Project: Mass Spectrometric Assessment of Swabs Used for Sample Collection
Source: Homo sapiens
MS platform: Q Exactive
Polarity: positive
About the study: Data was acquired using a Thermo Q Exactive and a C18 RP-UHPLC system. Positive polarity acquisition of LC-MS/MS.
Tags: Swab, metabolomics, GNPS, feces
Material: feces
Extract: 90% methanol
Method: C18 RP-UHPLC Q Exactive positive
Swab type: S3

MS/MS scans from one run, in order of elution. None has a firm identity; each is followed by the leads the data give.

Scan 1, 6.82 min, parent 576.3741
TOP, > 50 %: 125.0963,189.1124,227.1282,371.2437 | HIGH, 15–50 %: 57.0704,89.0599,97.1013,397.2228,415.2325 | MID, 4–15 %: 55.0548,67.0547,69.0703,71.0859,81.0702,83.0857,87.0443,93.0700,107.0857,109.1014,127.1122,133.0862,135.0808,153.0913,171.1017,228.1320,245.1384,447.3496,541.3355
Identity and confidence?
Ion formula probably C29H54NO10+.
Peak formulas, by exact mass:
- m/z 55.0548 C4H7+
- m/z 57.0704 C4H9+
- m/z 67.0547 C5H7+
- m/z 69.0703 C5H9+
- m/z 71.0859 C5H11+
- m/z 81.0702 C6H9+
- m/z 83.0857 C6H11+
- m/z 87.0443 C4H7O2+
- m/z 89.0599 C4H9O2+
- m/z 93.0700 C7H9+
- m/z 97.1013 C7H13+
- m/z 107.0857 C8H11+
- m/z 109.1014 C8H13+
- m/z 127.1122 C8H15O+
- m/z 135.0808 C9H11O+
- m/z 153.0913 C9H13O2+
- m/z 171.1017 C9H15O3+
- m/z 189.1124 C9H17O4+
- m/z 227.1282 C12H19O4+
- m/z 245.1384 C12H21O5+
- m/z 371.2437 C20H35O6+
- m/z 415.2325 C21H35O8+ (C8H19NO2 lost)
- m/z 541.3355 C29H49O9+ (H2O + NH3 lost)

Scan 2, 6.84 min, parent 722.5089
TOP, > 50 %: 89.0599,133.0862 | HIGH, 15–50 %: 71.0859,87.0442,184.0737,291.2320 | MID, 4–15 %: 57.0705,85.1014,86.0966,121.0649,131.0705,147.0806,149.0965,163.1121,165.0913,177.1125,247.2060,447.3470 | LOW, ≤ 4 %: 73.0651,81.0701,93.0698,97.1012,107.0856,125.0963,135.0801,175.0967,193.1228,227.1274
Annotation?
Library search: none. No confident formula. Fragments with one fitting formula: 131.0705 C6H11O3+, 121.0649 C8H9O+, 89.0599 C4H9O2+, 87.0442 C4H7O2+, 86.0966 C5H12N+, 85.1014 C6H13+, 71.0859 C5H11+, 57.0705 C4H9+.

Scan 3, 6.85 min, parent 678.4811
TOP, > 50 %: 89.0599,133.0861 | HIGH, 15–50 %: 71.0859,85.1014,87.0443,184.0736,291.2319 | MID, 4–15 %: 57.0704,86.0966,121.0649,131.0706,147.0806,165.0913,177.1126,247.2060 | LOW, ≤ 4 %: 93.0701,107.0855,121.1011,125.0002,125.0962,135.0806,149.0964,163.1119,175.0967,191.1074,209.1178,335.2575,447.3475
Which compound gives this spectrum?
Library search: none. No confident formula. Fragments with one fitting formula: 131.0706 C6H11O3+, 121.0649 C8H9O+, 89.0599 C4H9O2+, 87.0443 C4H7O2+, 85.1014 C6H13+, 71.0859 C5H11+, 57.0704 C4H9+.

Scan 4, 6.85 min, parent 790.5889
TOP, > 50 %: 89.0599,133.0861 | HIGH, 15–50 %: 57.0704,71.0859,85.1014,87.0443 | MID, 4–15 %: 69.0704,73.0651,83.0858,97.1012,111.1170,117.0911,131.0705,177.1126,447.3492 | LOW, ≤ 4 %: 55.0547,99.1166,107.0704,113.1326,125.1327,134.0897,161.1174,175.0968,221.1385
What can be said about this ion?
Likely formula C39H80O14 ([M+NH4]+, ion C39H84NO14+). Confidence 0.90.
Peak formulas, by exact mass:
- m/z 57.0704 C4H9+
- m/z 69.0704 C5H9+
- m/z 71.0859 C5H11+
- m/z 73.0651 C4H9O+
- m/z 83.0858 C6H11+
- m/z 85.1014 C6H13+
- m/z 87.0443 C4H7O2+
- m/z 89.0599 C4H9O2+
- m/z 97.1012 C7H13+
- m/z 111.1170 C8H15+
- m/z 117.0911 C6H13O2+
- m/z 131.0705 C6H11O3+
- m/z 177.1126 C8H17O4+
Candidates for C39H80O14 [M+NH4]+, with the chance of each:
- CCCCCCCCCCCCCOCCOCCOCCOCCOCCOCCOCCOCCOCCOCCOCCOCCOCCO (26%)
- CC(C)CCCCCCCCCCOCCOCCOCCOCCOCCOCCOCCOCCOCCOCCOCCOCCOCCO (5%)
- none of these (69%)

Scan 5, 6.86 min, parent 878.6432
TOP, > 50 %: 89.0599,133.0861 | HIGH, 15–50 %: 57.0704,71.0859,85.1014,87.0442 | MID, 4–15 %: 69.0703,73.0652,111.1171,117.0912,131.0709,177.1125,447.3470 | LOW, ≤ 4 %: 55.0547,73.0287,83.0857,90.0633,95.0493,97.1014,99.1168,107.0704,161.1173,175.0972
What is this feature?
Tentatively CCCCCCCCCCCCCOCCOCCOCCOCCOCCOCCOCCOCCOCCOCCOCCOCCOCCOCCOCCO or a related isomer (C43H88O16, [M+NH4]+). Confidence 0.51.
Peak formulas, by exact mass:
- m/z 57.0704 C4H9+
- m/z 69.0703 C5H9+
- m/z 71.0859 C5H11+
- m/z 73.0652 C4H9O+
- m/z 85.1014 C6H13+
- m/z 87.0442 C4H7O2+
- m/z 89.0599 C4H9O2+
- m/z 111.1171 C8H15+
- m/z 117.0912 C6H13O2+
- m/z 131.0709 C6H11O3+
- m/z 177.1125 C8H17O4+
- m/z 447.3470 C28H47O4+
Candidates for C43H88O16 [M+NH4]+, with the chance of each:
- CCCCCCCCCCCCCOCCOCCOCCOCCOCCOCCOCCOCCOCCOCCOCCOCCOCCOCCOCCO (28%)
- CC(C)CCCCCCCCCCOCCOCCOCCOCCOCCOCCOCCOCCOCCOCCOCCOCCOCCOCCOCCO (7%)
- none of these (65%)

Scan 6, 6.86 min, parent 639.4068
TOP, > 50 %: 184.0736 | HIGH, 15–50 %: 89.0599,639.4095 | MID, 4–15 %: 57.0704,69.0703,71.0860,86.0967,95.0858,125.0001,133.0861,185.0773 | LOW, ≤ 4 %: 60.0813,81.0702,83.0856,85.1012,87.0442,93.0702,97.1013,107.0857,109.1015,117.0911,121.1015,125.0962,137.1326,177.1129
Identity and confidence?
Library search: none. No confident formula. Fragments with one fitting formula: 89.0599 C4H9O2+, 86.0967 C5H12N+, 57.0704 C4H9+.

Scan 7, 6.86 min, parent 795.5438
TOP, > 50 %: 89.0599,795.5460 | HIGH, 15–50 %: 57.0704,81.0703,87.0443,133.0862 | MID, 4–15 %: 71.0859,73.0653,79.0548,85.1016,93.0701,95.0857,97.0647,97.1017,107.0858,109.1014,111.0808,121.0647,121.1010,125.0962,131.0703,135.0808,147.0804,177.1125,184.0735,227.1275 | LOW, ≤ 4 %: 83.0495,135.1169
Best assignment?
Likely formula C39H80O14 ([M+Na]+, ion C39H80NaO14+). This ion alone may not settle the call. Confidence 0.83.
Peak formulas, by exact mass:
- m/z 57.0704 C4H9+
- m/z 71.0859 C5H11+
- m/z 73.0653 C4H9O+
- m/z 79.0548 C6H7+
- m/z 81.0703 C6H9+
- m/z 83.0495 C5H7O+
- m/z 85.1016 C6H13+
- m/z 87.0443 C4H7O2+
- m/z 89.0599 C4H9O2+
- m/z 93.0701 C7H9+
- m/z 95.0857 C7H11+
- m/z 97.0647 C6H9O+
- m/z 97.1017 C7H13+
- m/z 107.0858 C8H11+
- m/z 109.1014 C8H13+
- m/z 111.0808 C7H11O+
- m/z 121.0647 C8H9O+
- m/z 131.0703 C6H11O3+
- m/z 135.0808 C9H11O+
- m/z 135.1169 C10H15+
- m/z 147.0804 C10H11O+
- m/z 177.1125 C8H17O4+
- m/z 227.1275 C12H19O4+
- m/z 795.5460 C39H80NaO14+ precursor

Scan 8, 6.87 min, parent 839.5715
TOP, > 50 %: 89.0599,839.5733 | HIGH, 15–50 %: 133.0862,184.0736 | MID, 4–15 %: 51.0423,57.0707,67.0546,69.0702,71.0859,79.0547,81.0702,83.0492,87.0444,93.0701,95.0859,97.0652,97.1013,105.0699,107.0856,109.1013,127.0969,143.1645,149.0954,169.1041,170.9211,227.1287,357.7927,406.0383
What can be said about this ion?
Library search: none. No confident formula. Fragments with one fitting formula: 109.1013 C8H13+, 107.0856 C8H11+, 105.0699 C8H9+, 97.1013 C7H13+, 97.0652 C6H9O+, 95.0859 C7H11+, 93.0701 C7H9+, 89.0599 C4H9O2+, 87.0444 C4H7O2+, 83.0492 C5H7O+, 81.0702 C6H9+, 79.0547 C6H7+, 71.0859 C5H11+, 69.0702 C5H9+, 67.0546 C5H7+.

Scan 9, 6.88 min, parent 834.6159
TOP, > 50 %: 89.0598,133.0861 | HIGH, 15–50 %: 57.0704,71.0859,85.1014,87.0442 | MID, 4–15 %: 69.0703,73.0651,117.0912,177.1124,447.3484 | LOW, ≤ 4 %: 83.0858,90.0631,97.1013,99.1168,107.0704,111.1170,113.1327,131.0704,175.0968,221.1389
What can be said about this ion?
Likely formula C41H84O15 ([M+NH4]+, ion C41H88NO15+). Likely class: Organooxygen compounds. Confidence 0.83.
Peak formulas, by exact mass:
- m/z 57.0704 C4H9+
- m/z 69.0703 C5H9+
- m/z 71.0859 C5H11+
- m/z 73.0651 C4H9O+
- m/z 85.1014 C6H13+
- m/z 87.0442 C4H7O2+
- m/z 89.0598 C4H9O2+
- m/z 117.0912 C6H13O2+
- m/z 177.1124 C8H17O4+
- m/z 447.3484 C28H47O4+
Candidates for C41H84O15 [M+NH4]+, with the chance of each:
- CCCCCCCCCCCCCOCCOCCOCCOCCOCCOCCOCCOCCOCCOCCOCCOCCOCCOCCO (28%)
- CC(C)CCCCCCCCCCOCCOCCOCCOCCOCCOCCOCCOCCOCCOCCOCCOCCOCCOCCO (6%)
- none of these (66%)

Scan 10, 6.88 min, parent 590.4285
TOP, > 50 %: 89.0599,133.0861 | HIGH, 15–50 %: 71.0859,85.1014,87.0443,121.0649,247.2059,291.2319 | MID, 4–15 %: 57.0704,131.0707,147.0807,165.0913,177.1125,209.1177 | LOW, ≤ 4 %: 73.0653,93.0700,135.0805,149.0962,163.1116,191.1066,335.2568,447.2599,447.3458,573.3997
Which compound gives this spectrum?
Tentatively CCCCCCCCCc1ccc(OCCOCCOCCOCCOCCOCCOCCOCCO)cc1 or a related isomer (C31H56O9, [M+NH4]+). Confidence 0.52.
Peak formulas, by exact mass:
- m/z 57.0704 C4H9+
- m/z 71.0859 C5H11+
- m/z 85.1014 C6H13+
- m/z 87.0443 C4H7O2+
- m/z 121.0649 C8H9O+
- m/z 131.0707 C6H11O3+
- m/z 147.0807 C10H11O+
- m/z 165.0913 C10H13O2+
- m/z 209.1177 C12H17O3+
- m/z 247.2059 C17H27O+
- m/z 291.2319 C19H31O2+
Candidates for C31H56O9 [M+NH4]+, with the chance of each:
- CCCCCCCCCc1ccc(OCCOCCOCCOCCOCCOCCOCCOCCO)cc1 (30%)
- CCCCCCC(C)(C)c1ccc(OCCOCCOCCOCCOCCOCCOCCOCCO)cc1 (20%)
- none of these (50%)

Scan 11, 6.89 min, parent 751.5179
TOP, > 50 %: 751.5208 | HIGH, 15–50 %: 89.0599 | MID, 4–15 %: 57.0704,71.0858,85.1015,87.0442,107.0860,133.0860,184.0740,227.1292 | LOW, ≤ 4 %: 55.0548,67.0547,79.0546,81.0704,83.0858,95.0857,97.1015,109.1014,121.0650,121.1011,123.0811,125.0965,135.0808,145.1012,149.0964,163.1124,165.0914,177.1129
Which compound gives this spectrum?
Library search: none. No confident formula. Fragments with one fitting formula: 165.0914 C10H13O2+, 163.1124 C11H15O+, 149.0964 C10H13O+, 145.1012 C11H13+, 135.0808 C9H11O+, 123.0811 C8H11O+, 121.0650 C8H9O+, 109.1014 C8H13+, 107.0860 C8H11+, 97.1015 C7H13+, 95.0857 C7H11+, 89.0599 C4H9O2+, 87.0442 C4H7O2+, 85.1015 C6H13+, 83.0858 C6H11+, 81.0704 C6H9+, 79.0546 C6H7+, 71.0858 C5H11+, 67.0547 C5H7+, 57.0704 C4H9+, 55.0548 C4H7+.

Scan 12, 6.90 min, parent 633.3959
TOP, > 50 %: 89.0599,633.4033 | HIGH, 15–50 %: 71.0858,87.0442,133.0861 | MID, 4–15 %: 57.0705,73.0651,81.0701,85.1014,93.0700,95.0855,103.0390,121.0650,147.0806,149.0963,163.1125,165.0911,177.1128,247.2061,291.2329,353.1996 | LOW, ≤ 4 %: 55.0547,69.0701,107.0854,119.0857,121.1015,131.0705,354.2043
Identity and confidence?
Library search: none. Ranked ion formulas (unconfirmed): C31H57N2O11+ (96% of fragment height). Fragments with one fitting formula: 163.1125 C11H15O+, 149.0963 C10H13O+, 121.0650 C8H9O+, 103.0390 C4H7O3+, 95.0855 C7H11+, 93.0700 C7H9+, 89.0599 C4H9O2+, 87.0442 C4H7O2+, 85.1014 C6H13+, 81.0701 C6H9+, 73.0651 C4H9O+, 71.0858 C5H11+, 57.0705 C4H9+.

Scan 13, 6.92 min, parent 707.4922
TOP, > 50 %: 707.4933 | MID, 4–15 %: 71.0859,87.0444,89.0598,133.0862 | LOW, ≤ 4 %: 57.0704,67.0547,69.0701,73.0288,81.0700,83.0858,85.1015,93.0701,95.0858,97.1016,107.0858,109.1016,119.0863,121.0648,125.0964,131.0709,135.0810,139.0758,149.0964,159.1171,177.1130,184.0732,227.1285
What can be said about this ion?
Likely formula C35H72O12 ([M+Na]+, ion C35H72NaO12+). This ion alone may not settle the call. Confidence 0.89.
Peak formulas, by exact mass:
- m/z 57.0704 C4H9+
- m/z 67.0547 C5H7+
- m/z 69.0701 C5H9+
- m/z 71.0859 C5H11+
- m/z 73.0288 C3H5O2+
- m/z 81.0700 C6H9+
- m/z 83.0858 C6H11+
- m/z 85.1015 C6H13+
- m/z 87.0444 C4H7O2+
- m/z 89.0598 C4H9O2+
- m/z 93.0701 C7H9+
- m/z 95.0858 C7H11+
- m/z 97.1016 C7H13+
- m/z 107.0858 C8H11+
- m/z 109.1016 C8H13+
- m/z 119.0863 C9H11+
- m/z 121.0648 C8H9O+
- m/z 131.0709 C6H11O3+
- m/z 135.0810 C9H11O+
- m/z 139.0758 C8H11O2+
- m/z 149.0964 C10H13O+
- m/z 159.1171 C12H15+
- m/z 177.1130 C8H17O4+
- m/z 184.0732 C9H12O4+•
- m/z 227.1285 C12H19O4+
- m/z 707.4933 C35H72NaO12+ precursor

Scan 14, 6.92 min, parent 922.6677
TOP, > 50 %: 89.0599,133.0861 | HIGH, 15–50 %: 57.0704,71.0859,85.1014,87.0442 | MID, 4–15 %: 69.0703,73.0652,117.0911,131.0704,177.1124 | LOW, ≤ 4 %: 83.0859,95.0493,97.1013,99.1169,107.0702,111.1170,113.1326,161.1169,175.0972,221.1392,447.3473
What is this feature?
Tentatively CCCCCCCCCCCCCOCCOCCOCCOCCOCCOCCOCCOCCOCCOCCOCCOCCOCCOCCOCCOCCO or a related isomer (C45H92O17, [M+NH4]+). Confidence 0.51.
Peak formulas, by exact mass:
- m/z 57.0704 C4H9+
- m/z 69.0703 C5H9+
- m/z 71.0859 C5H11+
- m/z 73.0652 C4H9O+
- m/z 85.1014 C6H13+
- m/z 87.0442 C4H7O2+
- m/z 89.0599 C4H9O2+
- m/z 117.0911 C6H13O2+
- m/z 131.0704 C6H11O3+
- m/z 177.1124 C8H17O4+
Candidates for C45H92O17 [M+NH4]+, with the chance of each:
- CCCCCCCCCCCCCOCCOCCOCCOCCOCCOCCOCCOCCOCCOCCOCCOCCOCCOCCOCCOCCO (33%)
- CC(C)CCCCCCCCCCOCCOCCOCCOCCOCCOCCOCCOCCOCCOCCOCCOCCOCCOCCOCCOCCO (9%)
- none of these (58%)

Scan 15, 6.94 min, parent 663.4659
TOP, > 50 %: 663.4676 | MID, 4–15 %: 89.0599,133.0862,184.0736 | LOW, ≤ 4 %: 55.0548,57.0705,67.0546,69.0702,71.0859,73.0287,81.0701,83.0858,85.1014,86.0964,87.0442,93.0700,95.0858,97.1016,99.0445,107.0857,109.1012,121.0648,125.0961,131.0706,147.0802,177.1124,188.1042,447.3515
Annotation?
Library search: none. No confident formula. Fragments with one fitting formula: 121.0648 C8H9O+, 109.1012 C8H13+, 107.0857 C8H11+, 97.1016 C7H13+, 95.0858 C7H11+, 93.0700 C7H9+, 89.0599 C4H9O2+, 87.0442 C4H7O2+, 85.1014 C6H13+, 83.0858 C6H11+, 81.0701 C6H9+, 73.0287 C3H5O2+, 71.0859 C5H11+, 69.0702 C5H9+, 57.0705 C4H9+.

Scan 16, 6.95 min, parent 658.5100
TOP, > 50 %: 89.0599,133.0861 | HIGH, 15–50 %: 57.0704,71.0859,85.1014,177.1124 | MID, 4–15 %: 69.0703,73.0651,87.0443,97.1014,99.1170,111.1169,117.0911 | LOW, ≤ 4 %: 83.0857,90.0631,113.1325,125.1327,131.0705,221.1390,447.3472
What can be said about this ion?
Tentatively C13-Alcohol-10-ethoxylate, CCCCCCCCCCCCCOCCOCCOCCOCCOCCOCCOCCOCCOCCOCCO or a related isomer (C33H68O11, [M+NH4]+). Confidence 0.53.
Peak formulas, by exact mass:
- m/z 57.0704 C4H9+
- m/z 69.0703 C5H9+
- m/z 71.0859 C5H11+
- m/z 73.0651 C4H9O+
- m/z 85.1014 C6H13+
- m/z 87.0443 C4H7O2+
- m/z 89.0599 C4H9O2+
- m/z 97.1014 C7H13+
- m/z 99.1170 C7H15+
- m/z 111.1169 C8H15+
- m/z 117.0911 C6H13O2+
- m/z 177.1124 C8H17O4+
Candidates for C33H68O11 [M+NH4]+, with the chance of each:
- C13-Alcohol-10-ethoxylate, CCCCCCCCCCCCCOCCOCCOCCOCCOCCOCCOCCOCCOCCOCCO (21%)
- CC(C)CCCCCCCCCCOCCOCCOCCOCCOCCOCCOCCOCCOCCOCCO (4%)
- none of these (75%)

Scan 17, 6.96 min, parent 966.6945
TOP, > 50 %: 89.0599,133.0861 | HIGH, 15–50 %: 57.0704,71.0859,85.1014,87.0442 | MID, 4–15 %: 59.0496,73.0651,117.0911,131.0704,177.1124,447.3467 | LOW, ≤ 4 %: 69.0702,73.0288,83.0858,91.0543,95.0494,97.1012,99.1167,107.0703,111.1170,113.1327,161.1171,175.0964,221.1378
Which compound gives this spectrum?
Tentatively CCCCCCCCCCCCCOCCOCCOCCOCCOCCOCCOCCOCCOCCOCCOCCOCCOCCOCCOCCOCCOCCO or a related isomer (C47H96O18, [M+NH4]+). Confidence 0.51.
Peak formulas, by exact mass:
- m/z 57.0704 C4H9+
- m/z 59.0496 C3H7O+
- m/z 71.0859 C5H11+
- m/z 73.0651 C4H9O+
- m/z 85.1014 C6H13+
- m/z 87.0442 C4H7O2+
- m/z 89.0599 C4H9O2+
- m/z 117.0911 C6H13O2+
- m/z 131.0704 C6H11O3+
- m/z 177.1124 C8H17O4+
- m/z 447.3467 C28H47O4+
Candidates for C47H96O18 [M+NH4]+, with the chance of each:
- CCCCCCCCCCCCCOCCOCCOCCOCCOCCOCCOCCOCCOCCOCCOCCOCCOCCOCCOCCOCCOCCO (28%)
- CC(C)CCCCCCCCCCOCCOCCOCCOCCOCCOCCOCCOCCOCCOCCOCCOCCOCCOCCOCCOCCOCCO (15%)
- none of these (57%)

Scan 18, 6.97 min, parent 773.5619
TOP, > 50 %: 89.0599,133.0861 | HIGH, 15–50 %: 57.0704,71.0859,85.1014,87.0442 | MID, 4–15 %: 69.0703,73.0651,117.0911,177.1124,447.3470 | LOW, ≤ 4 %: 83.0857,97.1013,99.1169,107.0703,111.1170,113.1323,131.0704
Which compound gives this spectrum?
Likely formula C39H80O14 ([M+H]+, ion C39H81O14+). Confidence 0.82.
Peak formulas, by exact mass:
- m/z 57.0704 C4H9+
- m/z 69.0703 C5H9+
- m/z 71.0859 C5H11+
- m/z 73.0651 C4H9O+
- m/z 85.1014 C6H13+
- m/z 87.0442 C4H7O2+
- m/z 89.0599 C4H9O2+
- m/z 117.0911 C6H13O2+
- m/z 177.1124 C8H17O4+
Candidates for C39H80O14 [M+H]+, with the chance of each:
- CCCCCCCCCCCCCOCCOCCOCCOCCOCCOCCOCCOCCOCCOCCOCCOCCOCCO (29%)
- CC(C)CCCCCCCCCCOCCOCCOCCOCCOCCOCCOCCOCCOCCOCCOCCOCCOCCO (4%)
- none of these (67%)

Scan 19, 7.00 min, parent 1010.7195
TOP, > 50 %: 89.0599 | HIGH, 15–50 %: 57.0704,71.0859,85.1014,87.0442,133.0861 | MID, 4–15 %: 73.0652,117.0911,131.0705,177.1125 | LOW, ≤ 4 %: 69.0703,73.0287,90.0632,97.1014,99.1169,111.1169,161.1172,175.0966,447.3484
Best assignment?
Likely formula C49H100O19 ([M+NH4]+, ion C49H104NO19+). Confidence 0.84.
Peak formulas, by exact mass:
- m/z 57.0704 C4H9+
- m/z 71.0859 C5H11+
- m/z 73.0652 C4H9O+
- m/z 85.1014 C6H13+
- m/z 87.0442 C4H7O2+
- m/z 89.0599 C4H9O2+
- m/z 117.0911 C6H13O2+
- m/z 131.0705 C6H11O3+
- m/z 177.1125 C8H17O4+
Candidates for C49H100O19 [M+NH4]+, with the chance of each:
- CCCCCCCCCCCCCOCCOCCOCCOCCOCCOCCOCCOCCOCCOCCOCCOCCOCCOCCOCCOCCOCCOCCO (18%)
- CC(C)CCCCCCCCCCOCCOCCOCCOCCOCCOCCOCCOCCOCCOCCOCCOCCOCCOCCOCCOCCOCCOCCO (5%)
- none of these (77%)
